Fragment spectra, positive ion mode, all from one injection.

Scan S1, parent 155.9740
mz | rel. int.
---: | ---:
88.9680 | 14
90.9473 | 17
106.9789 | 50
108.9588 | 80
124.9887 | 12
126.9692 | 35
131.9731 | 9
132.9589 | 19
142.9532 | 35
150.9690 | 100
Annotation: Likely inorganic or metal-containing ion. Retention time: 882 s.

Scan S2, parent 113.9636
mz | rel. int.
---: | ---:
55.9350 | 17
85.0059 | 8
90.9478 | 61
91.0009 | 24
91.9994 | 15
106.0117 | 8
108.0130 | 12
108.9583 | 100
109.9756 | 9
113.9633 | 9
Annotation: Likely inorganic or metal-containing ion. Retention time: 882 s.

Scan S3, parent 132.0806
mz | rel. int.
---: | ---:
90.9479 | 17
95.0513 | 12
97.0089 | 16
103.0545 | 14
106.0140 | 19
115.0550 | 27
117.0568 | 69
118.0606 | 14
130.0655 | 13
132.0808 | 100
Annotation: The ion is C9H10N+. Retention time: 883 s.

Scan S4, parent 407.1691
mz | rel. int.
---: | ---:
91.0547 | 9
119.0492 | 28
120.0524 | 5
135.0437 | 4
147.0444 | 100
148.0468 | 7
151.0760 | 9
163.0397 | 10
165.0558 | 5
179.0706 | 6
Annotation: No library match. No formula scored well. By mass alone: 91.0547 C7H7+. Retention time: 886 s.

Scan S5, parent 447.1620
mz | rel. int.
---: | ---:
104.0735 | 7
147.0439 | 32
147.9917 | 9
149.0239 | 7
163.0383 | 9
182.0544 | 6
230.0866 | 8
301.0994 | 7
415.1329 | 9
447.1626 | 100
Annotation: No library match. No formula scored well. Retention time: 887 s.

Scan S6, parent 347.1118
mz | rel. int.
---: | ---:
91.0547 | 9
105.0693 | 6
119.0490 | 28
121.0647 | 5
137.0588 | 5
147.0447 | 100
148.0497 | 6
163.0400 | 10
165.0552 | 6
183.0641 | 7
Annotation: Ion formula probably C18H19O7+. Retention time: 889 s.
Peaks:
- 165.0552 = C9H9O3+
- 163.0400 = C9H7O3+
- 147.0447 = C9H7O2+
- 137.0588 = C8H9O2+
- 121.0647 = C8H9O+
- 119.0490 = C8H7O+
- 105.0693 = C8H9+
- 91.0547 = C7H7+

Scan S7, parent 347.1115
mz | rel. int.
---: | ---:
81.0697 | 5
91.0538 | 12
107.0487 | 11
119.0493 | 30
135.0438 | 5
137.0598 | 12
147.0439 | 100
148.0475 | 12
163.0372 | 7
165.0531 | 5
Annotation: Ion formula probably C18H19O7+. Retention time: 890 s.
Peaks:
- 147.0439 = C9H7O2+
- 137.0598 = C8H9O2+
- 135.0438 = C8H7O2+
- 119.0493 = C8H7O+
- 107.0487 = C7H7O+
- 91.0538 = C7H7+
- 81.0697 = C6H9+

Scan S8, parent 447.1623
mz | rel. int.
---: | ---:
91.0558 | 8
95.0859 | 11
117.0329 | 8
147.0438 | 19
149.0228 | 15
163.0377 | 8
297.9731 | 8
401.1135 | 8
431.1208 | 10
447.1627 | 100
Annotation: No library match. No formula scored well. By mass alone: 95.0859 C7H11+. Retention time: 891 s.

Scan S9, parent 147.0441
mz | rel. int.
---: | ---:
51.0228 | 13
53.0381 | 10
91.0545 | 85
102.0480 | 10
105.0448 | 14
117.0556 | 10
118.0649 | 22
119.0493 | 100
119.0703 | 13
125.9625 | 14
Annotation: The ion is C9H7O2+. A better scan would help confirm this. Retention time: 893 s.
Peaks:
- 119.0493 = C8H7O+ (CO lost)
- 91.0545 = C7H7+ (C2O2 lost)
- 51.0228 = C4H3+ (C5H4O2 lost)

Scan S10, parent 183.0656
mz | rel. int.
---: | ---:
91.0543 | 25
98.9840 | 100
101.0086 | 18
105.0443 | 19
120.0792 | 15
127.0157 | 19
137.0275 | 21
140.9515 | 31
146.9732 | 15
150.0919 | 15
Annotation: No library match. No formula scored well. By mass alone: 105.0443 C6H5N2+, 91.0543 C7H7+. Commonly read as 91.0543 (benzyl or tropylium), though other structures fit. Retention time: 893 s.

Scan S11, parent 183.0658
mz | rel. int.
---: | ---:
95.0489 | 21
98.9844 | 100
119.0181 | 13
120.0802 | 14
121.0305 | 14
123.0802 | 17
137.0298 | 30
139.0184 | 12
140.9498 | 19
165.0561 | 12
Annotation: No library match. No formula scored well. Mass differences fit H2O to 165.0561. By mass alone: 123.0802 C8H11O+, 120.0802 C8H10N+, 95.0489 C6H7O+. Retention time: 894 s.

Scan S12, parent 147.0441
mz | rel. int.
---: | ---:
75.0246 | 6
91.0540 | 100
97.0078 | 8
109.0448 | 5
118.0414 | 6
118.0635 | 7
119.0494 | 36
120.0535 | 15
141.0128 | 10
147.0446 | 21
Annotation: The ion is C9H7O2+. A better scan would help confirm this. Retention time: 895 s.
Peaks:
- 147.0446 = precursor
- 119.0494 = C8H7O+ (CO lost)
- 91.0540 = C7H7+ (C2O2 lost)

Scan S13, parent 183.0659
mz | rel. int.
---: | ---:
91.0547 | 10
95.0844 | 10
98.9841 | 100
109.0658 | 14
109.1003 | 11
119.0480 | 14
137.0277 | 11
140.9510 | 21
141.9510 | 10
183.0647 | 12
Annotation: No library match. No formula scored well. Mass differences fit C2H2O3 to 109.0658. By mass alone: 91.0547 C7H7+. Retention time: 895 s.

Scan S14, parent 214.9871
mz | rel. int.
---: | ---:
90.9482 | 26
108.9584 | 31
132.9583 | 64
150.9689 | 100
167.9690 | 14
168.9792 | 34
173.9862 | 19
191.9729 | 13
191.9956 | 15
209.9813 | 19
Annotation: Likely inorganic or metal-containing ion. Retention time: 895 s.

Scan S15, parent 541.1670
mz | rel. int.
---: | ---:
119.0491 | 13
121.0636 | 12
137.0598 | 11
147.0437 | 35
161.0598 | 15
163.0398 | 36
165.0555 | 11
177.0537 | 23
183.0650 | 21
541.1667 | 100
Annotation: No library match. No formula scored well. Retention time: 896 s.

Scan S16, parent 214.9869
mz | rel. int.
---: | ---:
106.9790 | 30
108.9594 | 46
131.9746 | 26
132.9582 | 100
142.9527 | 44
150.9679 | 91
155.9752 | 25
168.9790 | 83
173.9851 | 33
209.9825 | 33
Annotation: Likely inorganic or metal-containing ion. Retention time: 896 s.

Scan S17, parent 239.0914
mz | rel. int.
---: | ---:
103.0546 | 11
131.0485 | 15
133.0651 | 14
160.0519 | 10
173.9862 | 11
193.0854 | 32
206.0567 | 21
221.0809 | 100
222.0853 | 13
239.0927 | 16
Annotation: The ion is C12H15O5+. A better scan would help confirm this. Retention time: 898 s.
Peaks:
- 239.0927 = precursor
- 221.0809 = C12H13O4+ (H2O lost)
- 206.0567 = C11H10O4+•
- 193.0854 = C11H13O3+ (CH2O2 lost)
- 160.0519 = C10H8O2+•
- 133.0651 = C9H9O+
- 131.0485 = C9H7O+
- 103.0546 = C8H7+

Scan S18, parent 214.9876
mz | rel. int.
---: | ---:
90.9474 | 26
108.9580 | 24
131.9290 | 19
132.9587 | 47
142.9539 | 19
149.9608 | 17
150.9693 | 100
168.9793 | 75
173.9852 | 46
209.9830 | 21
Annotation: Likely inorganic or metal-containing ion. Retention time: 898 s.

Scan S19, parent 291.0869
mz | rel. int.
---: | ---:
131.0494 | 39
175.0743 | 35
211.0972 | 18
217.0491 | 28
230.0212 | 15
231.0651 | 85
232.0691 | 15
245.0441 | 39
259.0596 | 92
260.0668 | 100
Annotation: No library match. No formula scored well. Retention time: 898 s.

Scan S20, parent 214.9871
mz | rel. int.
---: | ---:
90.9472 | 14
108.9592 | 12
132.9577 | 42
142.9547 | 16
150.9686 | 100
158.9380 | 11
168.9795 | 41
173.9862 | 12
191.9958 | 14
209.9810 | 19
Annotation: Likely inorganic or metal-containing ion. Retention time: 899 s.

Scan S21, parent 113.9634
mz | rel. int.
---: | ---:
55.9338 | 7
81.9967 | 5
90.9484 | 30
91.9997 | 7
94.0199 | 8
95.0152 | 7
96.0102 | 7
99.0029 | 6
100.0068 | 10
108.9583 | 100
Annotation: Likely inorganic or metal-containing ion. Retention time: 900 s.

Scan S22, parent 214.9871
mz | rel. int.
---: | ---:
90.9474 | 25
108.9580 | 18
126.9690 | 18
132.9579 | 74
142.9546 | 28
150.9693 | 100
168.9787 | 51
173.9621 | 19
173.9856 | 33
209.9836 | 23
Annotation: Likely inorganic or metal-containing ion. Retention time: 900 s.

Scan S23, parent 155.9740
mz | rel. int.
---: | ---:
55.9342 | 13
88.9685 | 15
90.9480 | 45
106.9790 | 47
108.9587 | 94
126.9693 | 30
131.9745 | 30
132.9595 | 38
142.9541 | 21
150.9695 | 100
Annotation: Likely inorganic or metal-containing ion. Retention time: 900 s.

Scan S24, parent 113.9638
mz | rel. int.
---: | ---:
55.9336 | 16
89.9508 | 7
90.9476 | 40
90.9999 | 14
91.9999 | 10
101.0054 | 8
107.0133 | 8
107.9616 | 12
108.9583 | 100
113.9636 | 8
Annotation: Likely inorganic or metal-containing ion. Retention time: 901 s.

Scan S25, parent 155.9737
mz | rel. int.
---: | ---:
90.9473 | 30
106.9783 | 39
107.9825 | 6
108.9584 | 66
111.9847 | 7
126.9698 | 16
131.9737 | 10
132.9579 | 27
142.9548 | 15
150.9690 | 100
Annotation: Likely inorganic or metal-containing ion. Retention time: 901 s.

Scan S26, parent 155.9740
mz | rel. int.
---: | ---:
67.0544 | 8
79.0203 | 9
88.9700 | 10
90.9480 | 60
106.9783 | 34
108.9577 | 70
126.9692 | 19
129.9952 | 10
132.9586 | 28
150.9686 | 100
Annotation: Likely inorganic or metal-containing ion. Retention time: 904 s.

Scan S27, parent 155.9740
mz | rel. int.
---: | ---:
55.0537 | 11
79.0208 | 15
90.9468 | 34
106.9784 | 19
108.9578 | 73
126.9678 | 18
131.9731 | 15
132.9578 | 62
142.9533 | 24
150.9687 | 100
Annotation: Likely inorganic or metal-containing ion. Retention time: 908 s.

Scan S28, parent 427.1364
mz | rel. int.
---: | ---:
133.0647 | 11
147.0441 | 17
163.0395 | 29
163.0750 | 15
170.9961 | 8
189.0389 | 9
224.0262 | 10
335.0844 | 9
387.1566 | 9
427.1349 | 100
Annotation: Likely formula C21H24O8 ([M+Na]+, ion C21H24NaO8+). Another ion of the same compound would help confirm this. Retention time: 910 s.
Peaks:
- 427.1349 = precursor
- 189.0389 = C7H9O6+
- 163.0750 = C10H11O2+
- 163.0395 = C9H7O3+
- 147.0441 = C9H7O2+
- 133.0647 = C9H9O+

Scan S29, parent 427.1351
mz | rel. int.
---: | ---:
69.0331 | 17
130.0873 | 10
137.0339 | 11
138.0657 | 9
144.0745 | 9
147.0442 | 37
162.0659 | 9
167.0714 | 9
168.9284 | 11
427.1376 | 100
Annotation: The ion is C21H24NaO8+. Another ion of the same compound would help confirm this. Retention time: 911 s.

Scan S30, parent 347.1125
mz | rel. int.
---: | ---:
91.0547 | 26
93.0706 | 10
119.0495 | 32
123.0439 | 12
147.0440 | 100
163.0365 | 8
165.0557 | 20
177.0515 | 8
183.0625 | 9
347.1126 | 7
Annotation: Ion formula probably C18H19O7+. A better scan would help confirm this. Retention time: 912 s.
Peaks:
- 347.1126 = precursor
- 147.0440 = C9H7O2+
- 123.0439 = C7H7O2+
- 119.0495 = C8H7O+
- 93.0706 = C7H9+
- 91.0547 = C7H7+

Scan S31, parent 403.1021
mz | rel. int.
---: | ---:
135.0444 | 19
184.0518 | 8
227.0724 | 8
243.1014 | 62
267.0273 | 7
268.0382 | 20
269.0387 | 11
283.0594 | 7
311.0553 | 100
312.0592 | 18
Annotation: Likely formula C20H18O9 ([M+H]+, ion C20H19O9+). Retention time: 916 s.
Peaks:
- 311.0553 = C17H11O6+ (C3H8O3 lost)
- 283.0594 = C16H11O5+
- 243.1014 = C15H15O3+
- 135.0444 = C8H7O2+

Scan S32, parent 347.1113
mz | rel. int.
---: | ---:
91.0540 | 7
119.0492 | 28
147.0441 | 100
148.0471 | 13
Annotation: Ion formula probably C18H19O7+. Retention time: 918 s.
Peaks:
- 147.0441 = C9H7O2+
- 119.0492 = C8H7O+
- 91.0540 = C7H7+

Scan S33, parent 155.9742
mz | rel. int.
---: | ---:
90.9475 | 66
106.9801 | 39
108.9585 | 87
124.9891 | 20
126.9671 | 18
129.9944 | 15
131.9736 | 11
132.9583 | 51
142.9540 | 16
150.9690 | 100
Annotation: Likely inorganic or metal-containing ion. Retention time: 919 s.

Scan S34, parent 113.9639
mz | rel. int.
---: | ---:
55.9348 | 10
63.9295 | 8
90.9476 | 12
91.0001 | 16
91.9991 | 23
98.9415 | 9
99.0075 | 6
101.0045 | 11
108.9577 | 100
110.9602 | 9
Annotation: Likely inorganic or metal-containing ion. Retention time: 920 s.

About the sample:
Source: Stereospermum acuminatissimum
Study design: Dereplication of iridoid-type compounds in an extract of Stereospermum acuminatissimum using GNPS molecular networking.
Study: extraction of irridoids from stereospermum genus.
Tags: iridoids
